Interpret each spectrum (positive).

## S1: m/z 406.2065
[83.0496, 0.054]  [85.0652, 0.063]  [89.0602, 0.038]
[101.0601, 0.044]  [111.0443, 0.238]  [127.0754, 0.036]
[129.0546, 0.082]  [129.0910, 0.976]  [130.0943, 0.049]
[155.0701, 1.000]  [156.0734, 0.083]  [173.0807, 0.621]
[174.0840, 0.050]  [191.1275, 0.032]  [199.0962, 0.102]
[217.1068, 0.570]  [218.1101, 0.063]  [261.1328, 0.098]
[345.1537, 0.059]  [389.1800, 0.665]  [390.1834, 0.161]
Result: Tentatively 1,4,7,14,17-pentaoxacyclotricosane-8,13,18,23-tetrone, O=C1CCCCC(=O)OCCOC(=O)CCCCC(=O)OCCOCCO1 or a related isomer (C18H28O9, [M+NH4]+). Class: Carboxylic acids and derivatives. tR 261 s.
Peaks:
  m/z 389.1800 C18H29O9+ (loss of NH3)
  m/z 345.1537 C16H25O8+ (loss of C2H7NO)
  m/z 261.1328 C12H21O6+
  m/z 217.1068 C10H17O5+
  m/z 199.0962 C10H15O4+
  m/z 173.0807 C8H13O4+
  m/z 129.0910 C7H13O2+
  m/z 129.0546 C6H9O3+
  m/z 111.0443 C6H7O2+
  m/z 101.0601 C5H9O2+
  m/z 85.0652 C5H9O+
  m/z 83.0496 C5H7O+
Possible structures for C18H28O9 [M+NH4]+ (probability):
  35% 1,4,7,14,17-pentaoxacyclotricosane-8,13,18,23-tetrone, O=C1CCCCC(=O)OCCOC(=O)CCCCC(=O)OCCOCCO1
  65% other

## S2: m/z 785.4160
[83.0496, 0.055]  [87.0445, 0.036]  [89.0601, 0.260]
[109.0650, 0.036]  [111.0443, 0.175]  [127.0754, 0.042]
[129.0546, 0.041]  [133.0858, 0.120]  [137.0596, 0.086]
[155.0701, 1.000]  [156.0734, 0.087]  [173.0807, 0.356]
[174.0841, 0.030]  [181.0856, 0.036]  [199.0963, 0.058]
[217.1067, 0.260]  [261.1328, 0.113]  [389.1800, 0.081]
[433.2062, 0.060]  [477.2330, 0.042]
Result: Tentative composition C36H65O18+. This ion alone may not settle the call. tR 263 s.
Peaks:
  m/z 477.2330 C22H37O11+
  m/z 433.2062 C20H33O10+
  m/z 261.1328 C12H21O6+
  m/z 217.1067 C10H17O5+
  m/z 199.0963 C10H15O4+
  m/z 173.0807 C8H13O4+
  m/z 137.0596 C8H9O2+
  m/z 129.0546 C6H9O3+
  m/z 127.0754 C7H11O2+
  m/z 111.0443 C6H7O2+
  m/z 89.0601 C4H9O2+
  m/z 83.0496 C5H7O+

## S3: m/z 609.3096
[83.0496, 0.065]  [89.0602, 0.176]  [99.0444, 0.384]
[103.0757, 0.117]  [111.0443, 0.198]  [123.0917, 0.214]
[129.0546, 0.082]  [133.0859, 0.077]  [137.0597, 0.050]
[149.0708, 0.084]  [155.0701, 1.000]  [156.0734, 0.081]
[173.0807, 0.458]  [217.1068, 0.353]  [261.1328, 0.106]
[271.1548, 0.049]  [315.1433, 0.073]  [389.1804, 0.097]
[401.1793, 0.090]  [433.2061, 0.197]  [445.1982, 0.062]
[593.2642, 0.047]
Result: Tentative composition C28H49O14+. tR 261 s.
Peaks:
  m/z 433.2061 C20H33O10+
  m/z 401.1793 C19H29O9+
  m/z 389.1804 C18H29O9+
  m/z 315.1433 C15H23O7+
  m/z 271.1548 C14H23O5+
  m/z 261.1328 C12H21O6+
  m/z 217.1068 C10H17O5+
  m/z 173.0807 C8H13O4+
  m/z 137.0597 C8H9O2+
  m/z 129.0546 C6H9O3+
  m/z 111.0443 C6H7O2+
  m/z 103.0757 C5H11O2+
  m/z 99.0444 C5H7O2+
  m/z 89.0602 C4H9O2+
  m/z 83.0496 C5H7O+

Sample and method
Source: Homo sapiens
Mass spectrometer: Q Exactive
Study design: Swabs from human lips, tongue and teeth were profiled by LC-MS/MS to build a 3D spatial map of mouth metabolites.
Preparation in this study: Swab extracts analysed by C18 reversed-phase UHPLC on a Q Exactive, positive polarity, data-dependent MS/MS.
Method: C18 RP-UHPLC, Q Exactive, positive mode
Material: mouth swab
Title: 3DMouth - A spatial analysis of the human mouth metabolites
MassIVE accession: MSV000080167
